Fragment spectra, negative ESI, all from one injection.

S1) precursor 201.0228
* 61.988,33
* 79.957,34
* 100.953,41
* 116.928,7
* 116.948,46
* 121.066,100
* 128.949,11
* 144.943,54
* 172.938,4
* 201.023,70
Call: Mass differences fit SO3 to 121.066.

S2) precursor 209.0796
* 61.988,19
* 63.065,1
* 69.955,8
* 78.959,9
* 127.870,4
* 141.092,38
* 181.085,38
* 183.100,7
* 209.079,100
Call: Mass differences fit CO to 181.085.

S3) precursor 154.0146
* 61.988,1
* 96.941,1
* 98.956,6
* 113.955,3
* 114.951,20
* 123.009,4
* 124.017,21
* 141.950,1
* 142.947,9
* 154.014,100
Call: Composition C6H4NO4-; not identified further.
